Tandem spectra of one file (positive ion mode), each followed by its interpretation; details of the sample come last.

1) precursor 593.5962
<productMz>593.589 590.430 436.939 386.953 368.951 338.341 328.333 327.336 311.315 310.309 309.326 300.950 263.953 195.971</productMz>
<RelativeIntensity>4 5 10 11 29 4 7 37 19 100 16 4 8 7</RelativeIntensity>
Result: [M+H]+ of C38H76N2O2; probably CCCCCCCCCCCCCCCCCC(=O)NCCNC(=O)CCCCCCCCCCCCCCCCC or a near isomer. Class: Fatty Acyls. Estimated probability 0.74. Observed at 11.9 min.
Candidates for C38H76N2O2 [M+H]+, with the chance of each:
- CCCCCCCCCCCCCCCCCC(=O)NCCNC(=O)CCCCCCCCCCCCCCCCC: 0.74
- not listed: 0.26
Fragment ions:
- m/z 593.589 precursor
- m/z 338.341 C22H44NO+
- m/z 327.336 C20H43N2O+
- m/z 310.309 C20H40NO+
- m/z 309.326 C20H41N2+

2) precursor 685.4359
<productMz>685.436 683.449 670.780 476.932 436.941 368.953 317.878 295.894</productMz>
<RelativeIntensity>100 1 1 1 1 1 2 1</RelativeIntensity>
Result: Composition C42H63NaO4P+; not identified further. Another ion of the same compound would help confirm this. Observed at 11.7 min.

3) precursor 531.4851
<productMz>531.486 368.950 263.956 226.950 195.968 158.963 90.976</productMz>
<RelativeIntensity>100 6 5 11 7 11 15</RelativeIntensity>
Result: Composition C32H64N2NaO2+; not identified further. Another ion of the same compound would help confirm this. Observed at 11.2 min.

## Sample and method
Mass spectrometer: maXis
Study design: Untargeted LC-MS/MS metabolomics of commercial tea products (green, black, white, oolong, pu'er, matcha), comparing tea brewed in hot water for different times with ethanol-extracted dry tea leaves. Designed as a food metabolomics class project.
Method: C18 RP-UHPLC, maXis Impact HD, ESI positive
Run type: blank
Data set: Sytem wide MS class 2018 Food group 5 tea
